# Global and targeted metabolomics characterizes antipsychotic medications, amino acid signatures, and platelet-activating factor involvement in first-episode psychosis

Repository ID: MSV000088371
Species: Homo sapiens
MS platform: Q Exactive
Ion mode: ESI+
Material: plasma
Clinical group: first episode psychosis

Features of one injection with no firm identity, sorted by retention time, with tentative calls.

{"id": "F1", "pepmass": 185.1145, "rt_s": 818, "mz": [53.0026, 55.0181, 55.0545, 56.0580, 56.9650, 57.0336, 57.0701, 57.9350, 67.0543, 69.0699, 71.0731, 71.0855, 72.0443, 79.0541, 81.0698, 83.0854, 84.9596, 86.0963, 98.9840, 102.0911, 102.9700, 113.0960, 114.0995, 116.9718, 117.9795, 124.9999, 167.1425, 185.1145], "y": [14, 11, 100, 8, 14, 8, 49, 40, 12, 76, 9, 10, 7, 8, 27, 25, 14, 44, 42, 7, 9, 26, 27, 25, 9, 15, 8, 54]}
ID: Small ions: 113.0960 C7H13O+, 71.0855 C5H11+, 57.0701 C4H9+.

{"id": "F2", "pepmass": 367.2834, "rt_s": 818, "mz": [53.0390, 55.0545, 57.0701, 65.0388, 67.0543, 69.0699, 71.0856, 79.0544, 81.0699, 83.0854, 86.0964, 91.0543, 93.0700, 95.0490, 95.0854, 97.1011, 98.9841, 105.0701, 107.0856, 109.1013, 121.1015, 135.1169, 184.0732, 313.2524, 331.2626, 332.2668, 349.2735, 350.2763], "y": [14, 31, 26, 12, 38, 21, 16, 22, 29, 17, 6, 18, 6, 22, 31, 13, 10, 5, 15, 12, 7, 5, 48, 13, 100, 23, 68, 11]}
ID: Losses from the precursor: H2O to 349.2735, 2 H2O to 331.2626, 3 H2O to 313.2524. Small ions: 135.1169 C10H15+, 121.1015 C9H13+, 109.1013 C8H13+, 107.0856 C8H11+, 105.0701 C8H9+, 97.1011 C7H13+, 95.0854 C7H11+, 95.0490 C6H7O+, 93.0700 C7H9+, 91.0543 C7H7+, 86.0964 C5H12N+, 83.0854 C6H11+, 81.0699 C6H9+, 79.0544 C6H7+, 71.0856 C5H11+, 69.0699 C5H9+, 67.0543 C5H7+, 65.0388 C5H5+, 57.0701 C4H9+, 55.0545 C4H7+, 53.0390 C4H5+. Possible markers: 91.0543 (benzyl or tropylium).

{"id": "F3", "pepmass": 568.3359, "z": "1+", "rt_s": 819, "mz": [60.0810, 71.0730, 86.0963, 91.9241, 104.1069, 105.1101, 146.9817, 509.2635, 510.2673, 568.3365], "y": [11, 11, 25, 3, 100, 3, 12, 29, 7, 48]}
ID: Tentatively the lipid LPC 20:3 (C28H52NO7P, [M+Na]+). Confidence 0.64.
Assigned peaks: 60.0810 C3H10N+; 86.0963 C5H12N+; 104.1069 C5H14NO+; 146.9817 C2H5NaO4P+; 509.2635 C25H43NaO7P+; 568.3365 C28H52NNaO7P+ (precursor)

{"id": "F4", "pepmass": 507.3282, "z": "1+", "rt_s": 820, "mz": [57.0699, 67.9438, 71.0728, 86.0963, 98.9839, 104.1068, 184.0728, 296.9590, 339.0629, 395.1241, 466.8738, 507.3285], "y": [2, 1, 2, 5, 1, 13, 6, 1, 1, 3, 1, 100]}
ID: Small ions: 104.1068 C5H14NO+, 86.0963 C5H12N+, 57.0699 C4H9+. Possible markers: 104.1068 (choline).

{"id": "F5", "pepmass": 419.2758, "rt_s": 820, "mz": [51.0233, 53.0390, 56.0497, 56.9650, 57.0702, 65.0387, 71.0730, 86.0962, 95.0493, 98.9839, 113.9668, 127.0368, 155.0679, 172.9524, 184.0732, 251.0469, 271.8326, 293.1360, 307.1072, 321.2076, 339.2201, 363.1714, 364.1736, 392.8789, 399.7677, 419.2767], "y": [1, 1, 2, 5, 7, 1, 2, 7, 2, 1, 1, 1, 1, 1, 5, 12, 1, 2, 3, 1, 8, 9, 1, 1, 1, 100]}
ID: Small ions: 95.0493 C6H7O+, 86.0962 C5H12N+, 65.0387 C5H5+, 57.0702 C4H9+, 56.0497 C3H6N+, 53.0390 C4H5+, 51.0233 C4H3+.

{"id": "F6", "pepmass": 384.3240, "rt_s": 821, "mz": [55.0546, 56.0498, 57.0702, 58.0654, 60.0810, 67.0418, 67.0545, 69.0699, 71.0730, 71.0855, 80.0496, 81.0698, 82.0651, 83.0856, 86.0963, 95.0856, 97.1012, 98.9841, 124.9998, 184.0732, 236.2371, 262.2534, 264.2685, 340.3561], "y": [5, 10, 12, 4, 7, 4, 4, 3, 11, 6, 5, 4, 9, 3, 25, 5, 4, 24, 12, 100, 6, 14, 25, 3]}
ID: Small ions: 95.0856 C7H11+, 86.0963 C5H12N+, 82.0651 C5H8N+, 80.0496 C5H6N+, 71.0855 C5H11+, 60.0810 C3H10N+, 57.0702 C4H9+, 56.0498 C3H6N+, 55.0546 C4H7+.

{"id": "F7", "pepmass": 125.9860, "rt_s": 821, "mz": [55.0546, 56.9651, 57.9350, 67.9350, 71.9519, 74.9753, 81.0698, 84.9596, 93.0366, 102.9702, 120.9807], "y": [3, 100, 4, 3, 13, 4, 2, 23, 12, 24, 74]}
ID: Reads as inorganic or metal-containing ion. Confidence 0.80.

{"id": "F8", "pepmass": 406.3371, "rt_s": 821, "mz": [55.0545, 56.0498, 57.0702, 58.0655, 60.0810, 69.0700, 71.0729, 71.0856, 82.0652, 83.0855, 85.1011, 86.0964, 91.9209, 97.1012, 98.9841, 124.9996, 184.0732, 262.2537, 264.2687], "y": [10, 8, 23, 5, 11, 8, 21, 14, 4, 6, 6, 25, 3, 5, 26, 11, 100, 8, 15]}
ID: Small ions: 86.0964 C5H12N+, 85.1011 C6H13+, 83.0855 C6H11+, 71.0856 C5H11+, 69.0700 C5H9+, 60.0810 C3H10N+, 57.0702 C4H9+, 56.0498 C3H6N+, 55.0545 C4H7+.
